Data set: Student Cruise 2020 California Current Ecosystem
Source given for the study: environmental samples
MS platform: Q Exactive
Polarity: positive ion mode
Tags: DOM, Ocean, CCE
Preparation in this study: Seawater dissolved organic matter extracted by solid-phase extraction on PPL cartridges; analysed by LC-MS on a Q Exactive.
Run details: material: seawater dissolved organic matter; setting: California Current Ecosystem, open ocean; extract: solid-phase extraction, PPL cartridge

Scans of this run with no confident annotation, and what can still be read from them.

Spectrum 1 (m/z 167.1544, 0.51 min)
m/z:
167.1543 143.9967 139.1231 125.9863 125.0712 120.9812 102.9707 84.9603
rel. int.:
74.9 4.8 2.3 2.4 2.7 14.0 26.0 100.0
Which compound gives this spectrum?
Ion formula probably C10H19N2+. The call may need more than this one scan. Some main peaks are unassigned, so the spectrum may be mixed.

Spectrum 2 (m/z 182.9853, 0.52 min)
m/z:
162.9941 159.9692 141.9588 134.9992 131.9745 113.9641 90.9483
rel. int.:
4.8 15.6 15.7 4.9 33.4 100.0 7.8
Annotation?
Reads as inorganic or metal-containing ion. Confidence 0.80.

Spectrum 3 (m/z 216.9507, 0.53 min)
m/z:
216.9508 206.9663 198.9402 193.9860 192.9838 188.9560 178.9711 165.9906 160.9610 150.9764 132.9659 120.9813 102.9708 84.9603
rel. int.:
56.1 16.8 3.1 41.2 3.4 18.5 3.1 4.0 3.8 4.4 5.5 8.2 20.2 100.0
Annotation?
Reads as inorganic or metal-containing ion. Confidence 0.80.

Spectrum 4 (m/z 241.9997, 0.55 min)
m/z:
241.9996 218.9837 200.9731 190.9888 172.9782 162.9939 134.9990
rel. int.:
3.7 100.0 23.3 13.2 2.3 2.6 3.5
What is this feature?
Reads as inorganic or metal-containing ion. Confidence 0.80.

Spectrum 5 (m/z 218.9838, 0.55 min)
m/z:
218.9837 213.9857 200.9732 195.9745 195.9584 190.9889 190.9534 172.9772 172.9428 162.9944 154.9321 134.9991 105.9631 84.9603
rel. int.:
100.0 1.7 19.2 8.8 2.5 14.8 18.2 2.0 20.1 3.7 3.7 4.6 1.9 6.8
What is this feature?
Reads as inorganic or metal-containing ion. Confidence 0.80.

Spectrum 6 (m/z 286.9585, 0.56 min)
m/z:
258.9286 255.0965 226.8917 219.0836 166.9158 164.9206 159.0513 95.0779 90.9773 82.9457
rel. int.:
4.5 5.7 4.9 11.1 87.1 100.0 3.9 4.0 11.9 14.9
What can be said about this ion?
Reads as inorganic or metal-containing ion. Confidence 0.80.

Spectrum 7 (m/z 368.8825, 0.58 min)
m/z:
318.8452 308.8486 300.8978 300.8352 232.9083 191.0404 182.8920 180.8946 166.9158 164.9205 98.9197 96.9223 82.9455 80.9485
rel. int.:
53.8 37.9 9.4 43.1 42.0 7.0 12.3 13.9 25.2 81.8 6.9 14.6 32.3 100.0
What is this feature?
Reads as inorganic or metal-containing ion. Confidence 0.80.

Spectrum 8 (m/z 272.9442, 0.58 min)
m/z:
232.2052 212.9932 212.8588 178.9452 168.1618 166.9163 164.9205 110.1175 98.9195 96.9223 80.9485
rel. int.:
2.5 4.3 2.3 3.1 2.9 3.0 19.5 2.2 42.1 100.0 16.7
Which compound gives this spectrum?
Reads as inorganic or metal-containing ion. Confidence 0.80.

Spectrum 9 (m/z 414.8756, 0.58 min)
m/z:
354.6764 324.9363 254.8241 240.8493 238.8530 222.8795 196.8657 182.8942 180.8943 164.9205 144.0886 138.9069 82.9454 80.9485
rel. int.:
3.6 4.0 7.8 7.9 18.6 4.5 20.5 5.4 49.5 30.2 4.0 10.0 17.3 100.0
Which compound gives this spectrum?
Reads as inorganic or metal-containing ion. Confidence 0.80.

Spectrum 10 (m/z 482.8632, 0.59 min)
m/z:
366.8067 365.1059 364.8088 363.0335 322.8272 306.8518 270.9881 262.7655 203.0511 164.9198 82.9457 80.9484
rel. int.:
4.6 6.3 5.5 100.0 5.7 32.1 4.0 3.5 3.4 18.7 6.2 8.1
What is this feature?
Reads as inorganic or metal-containing ion. Confidence 0.80.

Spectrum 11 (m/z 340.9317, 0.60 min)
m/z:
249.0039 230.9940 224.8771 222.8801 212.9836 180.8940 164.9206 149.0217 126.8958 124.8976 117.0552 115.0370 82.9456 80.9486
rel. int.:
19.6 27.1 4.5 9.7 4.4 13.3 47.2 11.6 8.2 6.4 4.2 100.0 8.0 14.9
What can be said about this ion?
Reads as inorganic or metal-containing ion. A better scan would help confirm this. Confidence 0.78.

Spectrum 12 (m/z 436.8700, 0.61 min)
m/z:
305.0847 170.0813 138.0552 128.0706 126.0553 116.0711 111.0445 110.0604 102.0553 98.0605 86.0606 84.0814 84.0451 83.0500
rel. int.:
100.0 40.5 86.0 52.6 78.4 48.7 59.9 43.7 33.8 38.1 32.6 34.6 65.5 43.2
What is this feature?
By mass alone: 138.0552 C7H8NO2+, 126.0553 C6H8NO2+, 116.0711 C5H10NO2+, 111.0445 C6H7O2+, 110.0604 C6H8NO+, 102.0553 C4H8NO2+, 98.0605 C5H8NO+, 86.0606 C4H8NO+, 84.0814 C5H10N+, 84.0451 C4H6NO+.

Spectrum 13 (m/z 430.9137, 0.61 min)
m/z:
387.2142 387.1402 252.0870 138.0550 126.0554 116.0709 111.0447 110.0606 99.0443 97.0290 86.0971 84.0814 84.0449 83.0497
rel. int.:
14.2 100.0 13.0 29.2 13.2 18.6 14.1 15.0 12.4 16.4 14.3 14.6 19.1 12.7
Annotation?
Reads as inorganic or metal-containing ion. A better scan would help confirm this. Confidence 0.78.

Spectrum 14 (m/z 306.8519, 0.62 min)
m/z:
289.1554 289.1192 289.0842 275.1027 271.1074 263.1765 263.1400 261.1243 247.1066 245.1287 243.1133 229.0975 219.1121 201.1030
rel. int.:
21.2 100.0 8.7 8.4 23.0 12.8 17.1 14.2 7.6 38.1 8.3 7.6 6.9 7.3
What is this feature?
Not annotated.

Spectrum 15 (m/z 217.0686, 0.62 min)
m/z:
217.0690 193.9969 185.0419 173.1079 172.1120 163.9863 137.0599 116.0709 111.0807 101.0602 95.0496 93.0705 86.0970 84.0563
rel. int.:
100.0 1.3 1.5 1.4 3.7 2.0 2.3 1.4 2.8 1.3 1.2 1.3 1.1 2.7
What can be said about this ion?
Precursor loses CH4O to 185.0419. By mass alone: 101.0602 C5H9O2+, 93.0705 C7H9+, 84.0563 C3H6N3+.

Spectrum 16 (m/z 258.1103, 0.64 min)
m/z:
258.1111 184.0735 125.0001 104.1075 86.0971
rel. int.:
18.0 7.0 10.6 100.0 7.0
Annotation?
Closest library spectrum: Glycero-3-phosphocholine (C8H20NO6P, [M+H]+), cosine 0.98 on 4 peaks; too weak to name it. Tentative formulas, best first: C8H21NO6P+ 0.47; C10H21KNO4+ 0.13. By mass alone: 104.1075 C5H14NO+, 86.0971 C5H12N+.

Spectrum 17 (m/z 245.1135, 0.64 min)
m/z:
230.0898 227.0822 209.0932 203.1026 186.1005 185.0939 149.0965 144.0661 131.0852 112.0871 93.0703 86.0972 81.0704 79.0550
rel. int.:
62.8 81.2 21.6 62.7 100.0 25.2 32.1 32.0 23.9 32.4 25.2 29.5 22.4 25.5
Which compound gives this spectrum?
[M+H]+ of C10H16N2O5, probably Palythine, COC1=C(NCC(=O)O)CC(O)(CO)CC1=N. Likely class: Carboxylic acids and derivatives. A better scan would help confirm this. Confidence 0.74.
Peak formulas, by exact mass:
- 230.0898 C9H14N2O5+•
- 209.0932 C10H13N2O3+
- 203.1026 C8H15N2O4+
- 144.0661 C6H10NO3+
- 93.0703 C7H9+
- 86.0972 C5H12N+
- 81.0704 C6H9+
- 79.0550 C6H7+
Chance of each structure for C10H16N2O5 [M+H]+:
- 0.74 Palythine, COC1=C(NCC(=O)O)CC(O)(CO)CC1=N
- 0.26 other

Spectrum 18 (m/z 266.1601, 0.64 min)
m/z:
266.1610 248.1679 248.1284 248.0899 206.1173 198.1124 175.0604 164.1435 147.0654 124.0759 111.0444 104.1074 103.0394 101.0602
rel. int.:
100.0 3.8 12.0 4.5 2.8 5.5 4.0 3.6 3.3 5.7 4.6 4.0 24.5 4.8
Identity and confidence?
Ion formula probably C11H24NO6+. A better scan would help confirm this. Confidence 0.81.
Peak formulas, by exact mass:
- 266.1610 C11H24NO6+ (precursor)
- 198.1124 C10H16NO3+
- 147.0654 C6H11O4+
- 124.0759 C7H10NO+
- 111.0444 C6H7O2+
- 104.1074 C5H14NO+
- 103.0394 C4H7O3+
- 101.0602 C5H9O2+

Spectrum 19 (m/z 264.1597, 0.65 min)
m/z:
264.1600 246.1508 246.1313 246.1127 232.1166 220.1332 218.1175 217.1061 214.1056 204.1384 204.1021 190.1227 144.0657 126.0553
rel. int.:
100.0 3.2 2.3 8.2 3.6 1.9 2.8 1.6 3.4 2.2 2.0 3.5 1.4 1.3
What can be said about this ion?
Ion formula probably C15H22NO3+. Confidence 0.69.
Peak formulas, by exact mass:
- 264.1600 C15H22NO3+ (precursor)
- 246.1508 C15H20NO2+
- 220.1332 C13H18NO2+
- 218.1175 C13H16NO2+
- 204.1384 C13H18NO+
- 204.1021 C12H14NO2+
- 190.1227 C12H16NO+
- 144.0657 C6H10NO3+
- 126.0553 C6H8NO2+

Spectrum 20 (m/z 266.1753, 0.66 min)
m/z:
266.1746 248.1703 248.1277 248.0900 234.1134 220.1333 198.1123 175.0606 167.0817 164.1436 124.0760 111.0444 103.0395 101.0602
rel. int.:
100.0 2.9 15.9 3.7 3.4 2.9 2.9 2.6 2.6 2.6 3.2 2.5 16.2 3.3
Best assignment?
Ion formula probably C15H24NO3+.

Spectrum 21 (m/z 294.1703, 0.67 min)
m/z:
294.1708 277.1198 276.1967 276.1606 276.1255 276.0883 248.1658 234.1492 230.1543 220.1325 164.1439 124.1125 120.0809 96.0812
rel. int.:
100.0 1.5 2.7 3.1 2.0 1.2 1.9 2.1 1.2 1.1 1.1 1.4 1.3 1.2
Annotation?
Ion formula probably C16H24NO4+. A better scan would help confirm this. Confidence 0.78.
Peak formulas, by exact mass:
- 294.1708 C16H24NO4+ (precursor)
- 276.1606 C16H22NO3+
- 248.1658 C15H22NO2+
- 234.1492 C14H20NO2+
- 230.1543 C15H20NO+
- 164.1439 C11H18N+
- 124.1125 C8H14N+
- 120.0809 C8H10N+
- 96.0812 C6H10N+

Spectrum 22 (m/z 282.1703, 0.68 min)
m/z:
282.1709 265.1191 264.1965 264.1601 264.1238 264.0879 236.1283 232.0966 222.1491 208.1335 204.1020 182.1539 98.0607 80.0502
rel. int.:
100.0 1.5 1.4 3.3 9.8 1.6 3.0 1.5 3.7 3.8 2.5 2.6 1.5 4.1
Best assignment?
The ion is C15H24NO4+. Confidence 0.98.
Peak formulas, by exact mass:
- 282.1709 C15H24NO4+ (precursor)
- 264.1601 C15H22NO3+
- 236.1283 C13H18NO3+
- 222.1491 C13H20NO2+
- 208.1335 C12H18NO2+
- 204.1020 C12H14NO2+
- 182.1539 C11H20NO+
- 98.0607 C5H8NO+
- 80.0502 C5H6N+

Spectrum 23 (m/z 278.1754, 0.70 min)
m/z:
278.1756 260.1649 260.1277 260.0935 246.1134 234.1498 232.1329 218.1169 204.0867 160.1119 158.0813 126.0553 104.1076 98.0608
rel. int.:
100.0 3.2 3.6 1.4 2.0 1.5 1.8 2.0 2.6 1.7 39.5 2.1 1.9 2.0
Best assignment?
Ion formula probably C16H24NO3+. Confidence 0.84.
Peak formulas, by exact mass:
- 278.1756 C16H24NO3+ (precursor)
- 260.1649 C16H22NO2+
- 160.1119 C11H14N+
- 158.0813 C7H12NO3+
- 126.0553 C6H8NO2+
- 104.1076 C5H14NO+
- 98.0608 C5H8NO+

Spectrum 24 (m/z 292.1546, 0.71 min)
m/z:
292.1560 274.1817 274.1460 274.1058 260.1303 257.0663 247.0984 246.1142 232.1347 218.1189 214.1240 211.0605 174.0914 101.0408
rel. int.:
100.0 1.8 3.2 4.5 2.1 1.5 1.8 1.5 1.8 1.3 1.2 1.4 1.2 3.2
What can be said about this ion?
Ion formula probably C16H22NO4+. Confidence 0.88.
Peak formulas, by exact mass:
- 292.1560 C16H22NO4+ (precursor)
- 247.0984 C14H15O4+
- 246.1142 C14H16NO3+
- 232.1347 C14H18NO2+
- 218.1189 C13H16NO2+
- 214.1240 C14H16NO+
- 174.0914 C11H12NO+
Chance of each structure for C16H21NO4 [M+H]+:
- 0.14 4-cyano-4-(3,4-dimethoxyphenyl)-5-methylhexanoic acid, COc1ccc(C(C#N)(CCC(=O)O)C(C)C)cc1OC
- 0.86 other

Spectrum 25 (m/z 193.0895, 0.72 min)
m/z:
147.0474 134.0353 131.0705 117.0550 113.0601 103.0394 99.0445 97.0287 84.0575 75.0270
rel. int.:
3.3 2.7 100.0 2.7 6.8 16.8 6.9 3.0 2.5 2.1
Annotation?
Likely formula C8H17O3S ([M]+, ion C8H17O3S+). Confidence 0.74.
Peak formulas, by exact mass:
- 131.0705 C6H11O3+
- 113.0601 C6H9O2+
- 103.0394 C4H7O3+
- 99.0445 C5H7O2+
Chance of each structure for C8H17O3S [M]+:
- 0.14 COC(=O)CC(O)CC[S+](C)C (in silico)
- 0.86 other

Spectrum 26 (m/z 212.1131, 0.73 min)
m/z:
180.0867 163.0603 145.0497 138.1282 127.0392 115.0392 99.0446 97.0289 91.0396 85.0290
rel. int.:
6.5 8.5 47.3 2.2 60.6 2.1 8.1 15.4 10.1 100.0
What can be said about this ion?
Tentatively Methyl beta-galactoside, COC1OC(CO)C(O)C(O)C1O or a related isomer (C7H14O6, [M+NH4]+). Likely class: Organooxygen compounds. Confidence 0.51.
Peak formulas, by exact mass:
- 180.0867 C6H14NO5+
- 163.0603 C6H11O5+
- 145.0497 C6H9O4+
- 127.0392 C6H7O3+
- 99.0446 C5H7O2+
- 97.0289 C5H5O2+
- 91.0396 C3H7O3+
- 85.0290 C4H5O2+
Chance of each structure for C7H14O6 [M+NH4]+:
- 0.51 Methyl beta-galactoside, COC1OC(CO)C(O)C(O)C1O
- 0.11 1-(5-hydroxy-4-methoxy-1,3-dioxan-2-yl)ethane-1,2-diol, COC1OC(C(O)CO)OCC1O
- 0.38 other

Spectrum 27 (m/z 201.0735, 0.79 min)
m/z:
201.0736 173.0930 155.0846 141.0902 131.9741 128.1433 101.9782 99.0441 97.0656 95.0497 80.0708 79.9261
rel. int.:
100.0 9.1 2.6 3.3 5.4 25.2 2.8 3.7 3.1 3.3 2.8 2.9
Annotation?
Ion formula probably C7H14NaO5+. A better scan would help confirm this.

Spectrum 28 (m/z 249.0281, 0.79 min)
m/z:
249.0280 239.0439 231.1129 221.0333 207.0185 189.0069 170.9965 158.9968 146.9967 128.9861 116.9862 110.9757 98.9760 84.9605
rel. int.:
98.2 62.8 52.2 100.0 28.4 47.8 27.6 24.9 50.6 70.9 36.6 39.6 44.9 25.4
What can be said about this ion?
Reads as calcium adduct ion (CaC7H13O7+). Confidence 0.84.

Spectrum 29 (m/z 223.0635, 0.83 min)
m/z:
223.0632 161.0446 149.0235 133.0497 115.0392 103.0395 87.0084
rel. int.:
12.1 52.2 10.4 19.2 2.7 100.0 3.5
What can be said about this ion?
By mass alone: 103.0395 C4H7O3+.
